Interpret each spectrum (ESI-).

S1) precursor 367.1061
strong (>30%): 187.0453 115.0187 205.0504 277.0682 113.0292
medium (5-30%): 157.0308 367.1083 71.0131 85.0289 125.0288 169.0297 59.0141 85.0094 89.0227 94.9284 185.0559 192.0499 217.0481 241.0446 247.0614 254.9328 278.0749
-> Precursor loses C6H10O5 to 205.0504. Fragments with one fitting formula: 89.0227 C3H5O3-, 71.0131 C3H3O2-, 59.0141 C2H3O2-. No formula scored well. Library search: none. tR 242 s.

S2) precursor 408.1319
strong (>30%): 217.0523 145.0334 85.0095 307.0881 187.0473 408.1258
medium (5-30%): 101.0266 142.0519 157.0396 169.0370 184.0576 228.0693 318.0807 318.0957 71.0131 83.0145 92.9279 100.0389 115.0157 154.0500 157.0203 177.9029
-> Precursor loses C6H12O6 to 228.0693. Fragments with one fitting formula: 83.0145 C4H3O2-, 71.0131 C3H3O2-. No formula scored well. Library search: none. tR 244 s.

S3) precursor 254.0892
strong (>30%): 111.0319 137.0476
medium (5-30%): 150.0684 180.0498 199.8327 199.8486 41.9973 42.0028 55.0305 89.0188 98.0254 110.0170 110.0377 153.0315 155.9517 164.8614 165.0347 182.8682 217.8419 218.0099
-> Tentative composition C9H12N5O4-. A better scan would help confirm this. Estimated probability 0.83. tR 240 s.
Peaks: 41.9973: CNO-; 55.0305: C2H3N2-; 98.0254: C4H4NO2-; 137.0476: C5H5N4O-; 150.0684: C7H8N3O-; 153.0315: C6H5N2O3-

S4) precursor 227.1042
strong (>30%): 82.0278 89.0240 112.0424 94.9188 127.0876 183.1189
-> Tentative composition C10H15N2O4-. A better scan would help confirm this. tR 243 s.

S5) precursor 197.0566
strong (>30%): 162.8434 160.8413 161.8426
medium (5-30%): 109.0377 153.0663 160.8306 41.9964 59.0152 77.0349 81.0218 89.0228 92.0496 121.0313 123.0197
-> Tentative composition C8H9N2O4-. Some main peaks are unassigned, so the spectrum may be mixed. tR 240 s.

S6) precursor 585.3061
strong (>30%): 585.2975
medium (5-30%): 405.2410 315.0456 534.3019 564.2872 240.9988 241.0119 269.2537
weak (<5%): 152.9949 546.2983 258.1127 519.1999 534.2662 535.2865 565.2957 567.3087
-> A weak lead: LPI 17:0, C26H51O12P, [M-H]-. tR 242 s.

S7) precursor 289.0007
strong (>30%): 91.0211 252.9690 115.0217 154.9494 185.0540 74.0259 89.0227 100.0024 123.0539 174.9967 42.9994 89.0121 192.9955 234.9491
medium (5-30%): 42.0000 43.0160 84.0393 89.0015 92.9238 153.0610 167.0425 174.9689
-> Fragments with one fitting formula: 89.0227 C3H5O3-, 74.0259 C2H4NO2-. No formula scored well. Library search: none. tR 243 s.

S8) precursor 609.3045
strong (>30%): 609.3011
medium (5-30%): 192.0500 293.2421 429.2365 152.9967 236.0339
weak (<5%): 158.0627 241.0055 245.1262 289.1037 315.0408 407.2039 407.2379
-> Tentative composition C28H50O12P-. Estimated probability 0.73. tR 239 s.
Peaks: 152.9967: C3H6O5P-; 315.0408: C16H12O5P-; 407.2039: C15H36O10P-; 609.3011: precursor

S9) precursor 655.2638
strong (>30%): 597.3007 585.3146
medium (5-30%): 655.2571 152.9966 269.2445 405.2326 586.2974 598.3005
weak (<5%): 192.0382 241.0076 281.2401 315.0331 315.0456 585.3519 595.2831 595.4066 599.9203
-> Tentative composition C29H49ClO12P-. Another ion of the same compound would help confirm this. Some main peaks are unassigned, so the spectrum may be mixed. tR 242 s.

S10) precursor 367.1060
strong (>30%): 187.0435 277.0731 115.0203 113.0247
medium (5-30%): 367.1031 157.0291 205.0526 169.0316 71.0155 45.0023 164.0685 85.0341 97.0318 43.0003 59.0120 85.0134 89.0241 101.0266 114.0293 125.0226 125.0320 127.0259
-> Precursor loses C6H10O5 to 205.0526, C6H12O6 to 187.0435. Fragments with one fitting formula: 113.0247 C5H5O3-, 89.0241 C3H5O3-, 71.0155 C3H3O2-. No formula scored well. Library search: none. tR 246 s.

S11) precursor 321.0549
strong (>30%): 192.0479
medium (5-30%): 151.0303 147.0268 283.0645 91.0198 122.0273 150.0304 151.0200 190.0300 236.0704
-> Tentative formulas, best first: C14H13N2O5S- 0.56. If C14H13N2O5S-: fragment formulas: 192.0479 C10H10NOS-, 147.0268 C9H7S-. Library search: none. tR 243 s.

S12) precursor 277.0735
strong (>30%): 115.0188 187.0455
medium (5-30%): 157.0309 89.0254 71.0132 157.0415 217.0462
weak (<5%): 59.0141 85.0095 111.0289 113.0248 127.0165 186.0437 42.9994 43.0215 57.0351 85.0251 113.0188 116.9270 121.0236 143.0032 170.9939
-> Precursor loses C6H10O5 to 115.0188. Fragments with one fitting formula: 71.0132 C3H3O2-. No formula scored well. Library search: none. tR 240 s.

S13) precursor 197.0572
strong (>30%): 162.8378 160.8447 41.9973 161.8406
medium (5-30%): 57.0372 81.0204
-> Tentative composition C8H9N2O4-. A better scan would help confirm this. Some main peaks are unassigned, so the spectrum may be mixed. tR 241 s.

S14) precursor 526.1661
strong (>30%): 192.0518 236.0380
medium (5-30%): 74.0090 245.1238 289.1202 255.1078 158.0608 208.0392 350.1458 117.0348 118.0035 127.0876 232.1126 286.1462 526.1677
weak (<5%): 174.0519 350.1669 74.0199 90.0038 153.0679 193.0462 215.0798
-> Ion C26H28N3O7S-, likely [M-H]- of C26H29N3O7S; structure open. Estimated probability 0.87. tR 242 s.
Peaks: 117.0348: C8H5O-; 127.0876: C6H11N2O-; 158.0608: C10H8NO-; 174.0519: C5H8N3O4-; 192.0518: C6H10NO6-; 236.0380: C11H10NO3S-; 526.1677: precursor
Structure candidates for C26H29N3O7S [M-H]-, most likely first: CC1(C)SC(C(NC(=O)Cc2ccccc2)C(=O)O)N(C(=O)CNC(=O)Cc2ccccc2)C1C(=O)O 0.26; not listed 0.74

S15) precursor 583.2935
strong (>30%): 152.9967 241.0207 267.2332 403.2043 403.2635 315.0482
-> Probably LPI 17:1, C26H49O12P, as [M-H]-. A better scan would help confirm this. Estimated probability 0.74. tR 244 s.
Peaks: 152.9967: C3H6O5P-; 267.2332: C17H31O2-; 403.2043: C23H32O4P-; 403.2635: C21H40O5P-

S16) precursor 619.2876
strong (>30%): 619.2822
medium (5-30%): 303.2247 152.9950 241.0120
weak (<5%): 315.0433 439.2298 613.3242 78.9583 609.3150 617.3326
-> Composition C29H48O12P-; not identified further. A better scan would help confirm this. Estimated probability 0.96. tR 239 s.
Peaks: 78.9583: O3P-; 152.9950: C3H6O5P-; 619.2822: precursor

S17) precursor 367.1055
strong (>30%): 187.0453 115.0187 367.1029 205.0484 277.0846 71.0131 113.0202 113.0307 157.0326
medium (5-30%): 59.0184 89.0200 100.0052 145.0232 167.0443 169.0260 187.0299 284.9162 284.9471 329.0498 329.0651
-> Fragments with one fitting formula: 100.0052 C3H2NO3-, 71.0131 C3H3O2-. No formula scored well. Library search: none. tR 241 s.

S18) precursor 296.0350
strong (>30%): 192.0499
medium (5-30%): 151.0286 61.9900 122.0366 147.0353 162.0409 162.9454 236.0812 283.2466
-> Tentative formulas, best first: C11H10N3O5S- 0.51. If right, neutral C11H11N3O5S, [M-H]-. If C11H10N3O5S-: main product ions: 192.0499 C10H10NOS-, 122.0366 C5H4N3O-. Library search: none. tR 242 s.

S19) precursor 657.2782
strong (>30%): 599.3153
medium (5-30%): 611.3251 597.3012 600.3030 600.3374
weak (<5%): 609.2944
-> Composition C29H51ClO12P-; not identified further. Another ion of the same compound would help confirm this. Some main peaks are unassigned, so the spectrum may be mixed. tR 240 s.

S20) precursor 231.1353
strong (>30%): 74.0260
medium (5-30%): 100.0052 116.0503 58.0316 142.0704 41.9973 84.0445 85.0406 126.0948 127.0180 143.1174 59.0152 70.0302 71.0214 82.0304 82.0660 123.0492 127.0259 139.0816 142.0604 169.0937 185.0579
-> Tentative composition C10H19N2O4-. A better scan would help confirm this. Estimated probability 0.77. The spectrum may be mixed. tR 246 s.
Peaks: 41.9973: CNO-; 59.0152: C2H3O2-; 70.0302: C3H4NO-; 74.0260: C2H4NO2-; 82.0304: C4H4NO-; 82.0660: C5H8N-; 84.0445: C4H6NO-; 85.0406: C3H5N2O-; 100.0052: C3H2NO3-; 116.0503: C8H6N-; 143.1174: C7H15N2O- loss of C3H4O3

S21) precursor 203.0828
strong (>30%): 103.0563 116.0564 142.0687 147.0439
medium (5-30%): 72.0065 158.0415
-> Composition C11H11N2O2-; not identified further. A better scan would help confirm this. Some main peaks are unassigned, so the spectrum may be mixed. tR 245 s.

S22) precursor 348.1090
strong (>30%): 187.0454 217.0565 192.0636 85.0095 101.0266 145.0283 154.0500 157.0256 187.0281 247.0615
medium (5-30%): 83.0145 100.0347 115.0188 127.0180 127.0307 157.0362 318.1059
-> Precursor loses C8H13NO5 to 145.0283. Fragments with one fitting formula: 83.0145 C4H3O2-. Tentative formulas, best first: C10H23NO10P- 0.10. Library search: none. tR 246 s.

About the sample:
Sample origin: Homo sapiens
MS platform: ABI Sciex 6600 TripleTOF
Sample: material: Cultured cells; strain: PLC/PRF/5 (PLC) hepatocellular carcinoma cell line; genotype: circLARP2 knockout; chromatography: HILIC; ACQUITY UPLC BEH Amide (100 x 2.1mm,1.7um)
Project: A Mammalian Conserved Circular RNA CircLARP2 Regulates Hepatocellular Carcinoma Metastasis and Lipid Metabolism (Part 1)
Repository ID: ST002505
